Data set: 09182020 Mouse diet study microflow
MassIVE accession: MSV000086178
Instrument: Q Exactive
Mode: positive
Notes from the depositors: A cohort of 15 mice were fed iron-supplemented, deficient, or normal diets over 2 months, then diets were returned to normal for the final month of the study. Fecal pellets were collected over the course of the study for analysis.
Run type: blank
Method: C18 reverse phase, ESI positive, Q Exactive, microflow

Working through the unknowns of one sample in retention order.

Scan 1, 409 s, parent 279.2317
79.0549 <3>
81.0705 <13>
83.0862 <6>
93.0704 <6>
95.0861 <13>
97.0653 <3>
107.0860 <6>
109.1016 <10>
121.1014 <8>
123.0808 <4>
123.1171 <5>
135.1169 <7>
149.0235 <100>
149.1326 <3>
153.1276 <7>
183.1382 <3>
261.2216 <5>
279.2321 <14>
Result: Composition C18H31O2+; not identified further. Some main peaks are unassigned, so the spectrum may be mixed.

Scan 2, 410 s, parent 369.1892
81.0706 <28> = C6H9+
83.0861 <41> = C6H11+
95.0861 <74> = C7H11+
97.0653 <40> = C6H9O+
97.1017 <30> = C7H13+
99.0445 <30> = C5H7O2+
101.0601 <19> = C5H9O2+
107.0860 <33> = C8H11+
109.0654 <15> = C7H9O+
109.1016 <100> = C8H13+
111.0808 <28> = C7H11O+
111.1173 <21> = C8H15+
113.0602 <31> = C6H9O2+
115.0760 <17> = C6H11O2+
121.1015 <45>
123.0419 <37>
123.0807 <70>
123.1171 <89>
125.0967 <16>
135.1169 <25>
137.0574 <17> = C6H10NaO2+
137.0963 <47>
137.1325 <20> = C10H17+
139.1119 <14> = C9H15O+
149.1327 <18> = C11H17+
151.1487 <18> = C11H19+
155.1066 <38> = C9H15O2+
163.1486 <19> = C12H19+
181.0839 <15> = C8H14NaO3+
183.0636 <16> = C7H12NaO4+
209.0783 <32> = C9H14NaO4+
237.1093 <24>
305.2838 <33>
324.3262 <22>
333.2797 <38>
369.1899 <62> = C17H30NaO7+ precursor
Result: Ion formula probably C17H30NaO7+. A better scan would help confirm this. Confidence 0.65.

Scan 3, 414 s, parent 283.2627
81.0706 <12> = C6H9+
83.0862 <12> = C6H11+
93.0705 <5> = C7H9+
95.0861 <20> = C7H11+
97.0654 <11> = C6H9O+
97.1017 <9> = C7H13+
99.0809 <5> = C6H11O+
107.0862 <8> = C8H11+
109.0653 <5> = C7H9O+
109.1016 <18> = C8H13+
111.0808 <6> = C7H11O+
111.1171 <5> = C8H15+
113.0602 <5> = C6H9O2+
115.0756 <5> = C6H11O2+
121.1014 <12>
123.0808 <28>
123.1171 <15>
125.0962 <4>
135.1170 <8>
137.0962 <6>
137.1326 <8> = C10H17+
139.0753 <4>
139.1120 <4> = C9H15O+
149.1326 <8> = C11H17+
151.1483 <7> = C11H19+
163.1484 <6>
177.1639 <5>
209.0789 <4>
225.1124 <4>
242.2479 <100>
247.2421 <6> = C18H31+ (loss of 2 H2O)
265.2166 <5>
283.2620 <7> = C18H35O2+ precursor
Result: C18H35O2+; most likely C18H34O2 as [M+H]+. No structure assigned. A better scan would help confirm this. Confidence 0.88.

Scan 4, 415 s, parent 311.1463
81.0706 <37> = C6H9+
83.0862 <41> = C6H11+
85.0654 <13> = C5H9O+
93.0705 <21> = C7H9+
95.0861 <85> = C7H11+
97.0653 <57> = C6H9O+
97.1017 <30> = C7H13+
99.0446 <35> = C5H7O2+
101.0602 <13> = C5H9O2+
107.0860 <37> = C8H11+
109.0652 <15> = C7H9O+
109.1016 <93> = C8H13+
111.0807 <27> = C7H11O+
111.1172 <24> = C8H15+
113.0600 <35> = C6H9O2+
119.0861 <17> = C9H11+
121.1015 <43>
123.0418 <75>
123.0807 <97>
123.1171 <84>
125.0961 <22>
135.1171 <24>
137.0575 <43> = C6H10NaO2+
137.0964 <29>
137.1325 <24> = C10H17+
139.0753 <20> = C8H11O2+
139.1122 <16> = C9H15O+
149.1323 <23> = C11H17+
151.1484 <32> = C11H19+
153.0910 <14> = C9H13O2+
163.0739 <14> = C8H12NaO2+
181.0838 <64> = C8H14NaO3+
195.0997 <26> = C9H16NaO3+
237.1100 <43> = C11H18NaO4+ (loss of C3H6O2)
293.2475 <30>
311.1467 <100> = C14H24NaO6+ precursor
Result: Ion formula probably C14H24NaO6+. A better scan would help confirm this. Confidence 0.65.

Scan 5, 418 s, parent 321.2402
81.0705 <10> = C6H9+
83.0862 <9> = C6H11+
93.0704 <5> = C7H9+
95.0861 <20> = C7H11+
97.0653 <10> = C6H9O+
97.1018 <6> = C7H13+
107.0861 <9> = C8H11+
109.0652 <5> = C7H9O+
109.1016 <34> = C8H13+
111.0809 <6> = C7H11O+
113.0603 <5> = C6H9O2+
119.0860 <5> = C9H11+
121.1014 <19>
123.0806 <16>
123.1171 <20>
133.1014 <5> = C10H13+
135.1168 <11>
137.0964 <17>
137.1325 <7> = C10H17+
139.1117 <5> = C9H15O+
149.0961 <4> = C10H13O+
149.1326 <11> = C11H17+
151.1121 <4> = C10H15O+
151.1479 <8> = C11H19+
163.1484 <5> = C12H19+
177.1274 <5>
179.1431 <4> = C12H19O+
191.0678 <8>
191.1799 <4> = C14H23+
257.0853 <10>
261.1463 <4>
263.1627 <5> = C14H24NaO3+ (loss of C4H10)
303.1408 <12>
303.2339 <4>
303.2690 <5>
321.2404 <100> = C18H34NaO3+ precursor
Result: C18H34NaO3+; most likely C18H34O3 as [M+Na]+. No structure assigned. This ion alone may not settle the call. Confidence 0.77.

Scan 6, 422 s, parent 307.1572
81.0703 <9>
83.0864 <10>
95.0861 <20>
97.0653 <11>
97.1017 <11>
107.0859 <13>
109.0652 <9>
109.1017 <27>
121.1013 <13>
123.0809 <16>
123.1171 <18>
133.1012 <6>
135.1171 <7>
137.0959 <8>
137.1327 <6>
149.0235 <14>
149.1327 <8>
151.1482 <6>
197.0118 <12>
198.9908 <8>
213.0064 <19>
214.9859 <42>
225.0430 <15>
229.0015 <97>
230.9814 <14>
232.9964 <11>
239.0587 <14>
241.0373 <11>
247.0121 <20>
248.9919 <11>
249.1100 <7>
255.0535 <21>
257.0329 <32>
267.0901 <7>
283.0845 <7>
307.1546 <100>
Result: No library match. No confident formula. Fragments with one fitting formula: 151.1482 C11H19+, 149.1327 C11H17+, 137.1327 C10H17+, 133.1012 C10H13+, 109.1017 C8H13+, 109.0652 C7H9O+, 107.0859 C8H11+, 97.1017 C7H13+, 97.0653 C6H9O+, 95.0861 C7H11+, 83.0864 C6H11+, 81.0703 C6H9+.

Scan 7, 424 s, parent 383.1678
81.0706 <38> = C6H9+
83.0861 <30> = C6H11+
93.0704 <16> = C7H9+
95.0861 <89> = C7H11+
97.0653 <35> = C6H9O+
97.1016 <20> = C7H13+
99.0446 <20> = C5H7O2+
101.0601 <17> = C5H9O2+
107.0860 <23> = C8H11+
109.0651 <17> = C7H9O+
109.1016 <100> = C8H13+
111.0808 <34> = C7H11O+
111.1171 <13> = C8H15+
113.0600 <27> = C6H9O2+
121.0628 <16> = C6H10NaO+
121.1014 <44>
123.0419 <96>
123.0807 <70>
123.1171 <52>
125.0965 <18>
135.1169 <24>
137.0575 <89> = C6H10NaO2+
137.0962 <40>
137.1327 <38> = C10H17+
139.1116 <13> = C9H15O+
149.1328 <20> = C11H17+
151.0735 <25> = C7H12NaO2+
151.1479 <16> = C11H19+
155.1063 <17> = C9H15O2+
163.1477 <17> = C12H19+
177.1636 <21> = C13H21+
179.0679 <16> = C8H12NaO3+
253.1050 <51> = C11H18NaO5+
329.2856 <14>
336.9333 <16>
347.2942 <41>
Result: Ion formula probably C17H28NaO8+. A better scan would help confirm this. Confidence 0.75.

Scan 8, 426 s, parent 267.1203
81.0705 <26> = C6H9+
83.0861 <24> = C6H11+
95.0860 <53> = C7H11+
97.0653 <15> = C6H9O+
97.1017 <15> = C7H13+
107.0859 <13> = C8H11+
109.0651 <21> = C7H9O+
109.1016 <51> = C8H13+
111.0445 <8> = C6H7O2+
111.0808 <9> = C7H11O+
113.0600 <15> = C6H9O2+
119.0858 <11> = C9H11+
121.1015 <19>
123.0418 <8>
123.0807 <58>
123.1171 <25>
125.0964 <9>
133.1014 <9> = C10H13+
135.1170 <9>
137.0576 <25> = C6H10NaO2+
137.0964 <13>
137.1327 <8> = C10H17+
139.0757 <10> = C8H11O2+
151.1478 <9>
161.1324 <12>
163.1122 <12> = C11H15O+
169.0475 <8> = C6H10NaO4+ (loss of C6H10O)
169.0861 <23> = C9H13O3+ (loss of C3H7NaO2)
179.1048 <12> = C9H16NaO2+ (loss of C3H4O3)
191.1066 <8> = C12H15O2+ (loss of H5NaO3)
193.0839 <9> = C9H14NaO3+ (loss of C3H6O2)
203.1404 <11>
209.0787 <27> = C9H14NaO4+ (loss of C3H6O)
209.1172 <19> = C12H17O3+ (loss of H3NaO2)
249.1491 <8>
267.1205 <100> = C12H20NaO5+ precursor
Result: C12H20NaO5+; most likely C12H20O5 as [M+Na]+. No structure assigned. Confidence 0.80.

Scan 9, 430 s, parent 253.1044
81.0705 <11> = C6H9+
83.0862 <11> = C6H11+
93.0704 <6> = C7H9+
95.0861 <18> = C7H11+
97.0653 <9> = C6H9O+
97.1018 <5> = C7H13+
107.0860 <11> = C8H11+
109.0655 <8> = C7H9O+
109.1015 <23> = C8H13+
111.0805 <8> = C7H11O+
113.0601 <10> = C6H9O2+
115.0757 <6> = C6H11O2+
119.0857 <8> = C9H11+
121.1014 <11>
123.0419 <100>
123.0806 <29>
123.1171 <12>
125.0597 <6> = C7H9O2+
125.0964 <6>
133.1016 <7> = C10H13+
135.0807 <9> = C9H11O+
137.0576 <40> = C6H10NaO2+
137.0960 <11>
137.1327 <6>
149.0963 <5> = C10H13O+
149.1321 <7>
151.1121 <5> = C10H15O+
153.0911 <8> = C9H13O2+
175.1121 <9>
177.0911 <5> = C11H13O2+ (loss of H5NaO3)
177.1277 <5>
179.0681 <19> = C8H12NaO3+ (loss of C3H6O2)
193.1226 <11>
195.1010 <22>
235.1325 <8>
253.1049 <30> = C11H18NaO5+ precursor
Result: Ion formula probably C11H18NaO5+. Confidence 0.56.

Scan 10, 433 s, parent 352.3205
79.0549 <7> = C6H7+
81.0705 <68> = C6H9+
83.0861 <22> = C6H11+
85.0655 <8> = C5H9O+
93.0705 <12> = C7H9+
95.0861 <93> = C7H11+
96.0897 <7>
97.0653 <20> = C6H9O+
97.1017 <16> = C7H13+
101.0601 <7> = C5H9O2+
107.0861 <12> = C8H11+
109.1016 <93> = C8H13+
110.1048 <21>
111.0806 <6> = C7H11O+
111.1174 <7> = C8H15+
113.0599 <8> = C6H9O2+
119.0858 <8> = C9H11+
121.1014 <16>
123.0806 <11>
123.1170 <39>
124.1203 <7>
133.1012 <7> = C10H13+
135.1170 <13>
137.1326 <20> = C10H17+
149.1323 <8> = C11H17+
151.1482 <18> = C11H19+
152.1513 <9>
161.1321 <7> = C12H17+
165.1642 <6> = C12H21+
173.1324 <6> = C13H17+
192.1830 <6>
195.1745 <6> = C13H23O+
299.2738 <7> = C22H35+ (loss of 2 H2O + NH3)
317.2845 <18> = C22H37O+ (loss of H2O + NH3)
335.2946 <100> = C22H39O2+ (loss of NH3)
352.3219 <32> = C22H42NO2+ precursor
Result: A weak lead: FA 22:3, C22H38O2, [M+NH4]+. Confidence 0.54.

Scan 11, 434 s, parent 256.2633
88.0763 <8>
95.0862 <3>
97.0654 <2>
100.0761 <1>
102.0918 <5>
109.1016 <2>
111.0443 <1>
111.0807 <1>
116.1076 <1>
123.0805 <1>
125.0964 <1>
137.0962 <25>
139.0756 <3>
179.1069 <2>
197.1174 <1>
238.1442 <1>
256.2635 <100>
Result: Composition C16H34NO+; not identified further.

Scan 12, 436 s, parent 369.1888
81.0706 <28> = C6H9+
83.0862 <40> = C6H11+
95.0861 <87> = C7H11+
97.0653 <58> = C6H9O+
97.1016 <30> = C7H13+
99.0445 <27> = C5H7O2+
99.0812 <16> = C6H11O+
107.0859 <23> = C8H11+
109.0652 <23> = C7H9O+
109.1016 <94> = C8H13+
111.0807 <24> = C7H11O+
111.1169 <20> = C8H15+
113.0602 <38> = C6H9O2+
115.0760 <15> = C6H11O2+
119.0862 <16> = C9H11+
121.1016 <46>
123.0418 <57>
123.0806 <98>
123.1170 <54>
125.0966 <15>
135.1171 <23>
137.0575 <31> = C6H10NaO2+
137.0962 <30>
137.1328 <19> = C10H17+
139.0758 <15> = C8H11O2+
149.1329 <21> = C11H17+
151.1481 <31> = C11H19+
179.1063 <16> = C11H15O2+
181.0841 <22> = C8H14NaO3+
183.0630 <20> = C7H12NaO4+
209.0788 <65> = C9H14NaO4+
237.1096 <31> = C11H18NaO4+
295.1528 <15> = C14H24NaO5+ (loss of C3H6O2)
322.9176 <17>
333.2796 <30>
369.1900 <100> = C17H30NaO7+ precursor
Result: C17H30NaO7+; most likely C17H30O7 as [M+Na]+. No structure assigned. A better scan would help confirm this. Confidence 0.70.

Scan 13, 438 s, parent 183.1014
81.0705 <5> = C6H9+
85.0289 <5> = C4H5O2+ (loss of C6H10O)
95.0861 <32> = C7H11+ (loss of C3H4O3)
97.0653 <4>
100.9572 <4>
107.0859 <5> = C8H11+ (loss of C2H4O3)
109.0652 <7> = C7H9O+ (loss of C3H6O2)
109.1016 <10> = C8H13+ (loss of C2H2O3)
113.0600 <13> = C6H9O2+ (loss of C4H6O)
113.9640 <40>
118.9677 <21>
119.0859 <10> = C9H11+ (loss of CH2O2 + H2O)
121.1015 <7>
123.0807 <100>
123.1169 <8>
125.0599 <14> = C7H9O2+ (loss of C3H6O)
125.0961 <5>
131.9744 <10>
137.0962 <18>
141.9589 <11>
141.9834 <12>
147.0806 <5> = C10H11O+ (loss of 2 H2O)
159.9693 <7>
165.0911 <16> = C10H13O2+ (loss of H2O)
183.1017 <13> = C10H15O3+ precursor
Result: C10H15O3+; most likely C10H14O3 as [M+H]+. No structure assigned. Confidence 0.84.

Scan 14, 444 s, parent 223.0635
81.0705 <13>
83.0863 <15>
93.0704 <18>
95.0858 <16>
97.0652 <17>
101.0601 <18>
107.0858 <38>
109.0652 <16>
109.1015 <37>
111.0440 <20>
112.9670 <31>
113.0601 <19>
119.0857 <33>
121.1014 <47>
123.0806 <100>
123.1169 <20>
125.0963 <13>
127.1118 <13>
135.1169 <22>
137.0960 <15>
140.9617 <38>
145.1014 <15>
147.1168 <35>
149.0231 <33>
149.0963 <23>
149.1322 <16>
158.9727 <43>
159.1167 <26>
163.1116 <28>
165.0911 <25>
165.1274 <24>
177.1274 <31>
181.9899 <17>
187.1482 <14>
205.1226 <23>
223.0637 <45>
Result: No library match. No confident formula. Fragments with one fitting formula: 119.0857 C9H11+, 113.0601 C6H9O2+, 109.0652 C7H9O+, 107.0858 C8H11+, 101.0601 C5H9O2+, 97.0652 C6H9O+, 95.0858 C7H11+, 93.0704 C7H9+, 83.0863 C6H11+, 81.0705 C6H9+.

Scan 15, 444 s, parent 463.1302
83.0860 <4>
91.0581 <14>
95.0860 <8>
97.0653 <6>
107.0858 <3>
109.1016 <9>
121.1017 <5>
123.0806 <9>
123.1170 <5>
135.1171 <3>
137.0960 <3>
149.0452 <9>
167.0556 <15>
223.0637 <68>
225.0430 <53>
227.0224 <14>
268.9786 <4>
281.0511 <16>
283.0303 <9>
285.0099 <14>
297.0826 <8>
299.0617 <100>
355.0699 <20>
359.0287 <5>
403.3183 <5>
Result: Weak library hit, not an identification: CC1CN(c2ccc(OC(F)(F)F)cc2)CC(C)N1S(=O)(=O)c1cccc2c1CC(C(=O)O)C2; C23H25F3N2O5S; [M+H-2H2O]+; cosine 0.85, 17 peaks. No confident formula. Fragments with one fitting formula: 149.0452 C5H9O5+, 109.1016 C8H13+, 97.0653 C6H9O+, 95.0860 C7H11+.

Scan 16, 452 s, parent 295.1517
81.0705 <12> = C6H9+
83.0862 <11> = C6H11+
95.0860 <22> = C7H11+
97.0652 <16> = C6H9O+
97.1017 <10> = C7H13+
99.0444 <11> = C5H7O2+
107.0861 <10> = C8H11+
109.0653 <6> = C7H9O+
109.1015 <26> = C8H13+
111.0805 <6> = C7H11O+
119.0857 <8> = C9H11+
121.1012 <13>
123.0418 <34>
123.0807 <34>
123.1171 <13>
135.1172 <7>
137.0575 <9> = C6H10NaO2+
137.0962 <13>
149.1327 <13> = C11H17+
159.1172 <8> = C12H15+
165.0892 <7> = C8H14NaO2+
177.0892 <9> = C9H14NaO2+
179.0680 <10> = C8H12NaO3+
179.1046 <9> = C9H16NaO2+
181.0843 <9> = C8H14NaO3+
195.0993 <13> = C9H16NaO3+
207.0995 <6> = C10H16NaO3+ (loss of C4H8O2)
209.0481 <18>
221.1153 <7> = C11H18NaO3+ (loss of C3H6O2)
235.1307 <12> = C12H20NaO3+ (loss of C2H4O2)
237.1098 <39> = C11H18NaO4+ (loss of C3H6O)
251.0947 <12>
254.0230 <15>
277.1447 <8>
277.2155 <8>
295.1523 <100> = C14H24NaO5+ precursor
Result: C14H24NaO5+; most likely C14H24O5 as [M+Na]+. No structure assigned. Confidence 0.73.
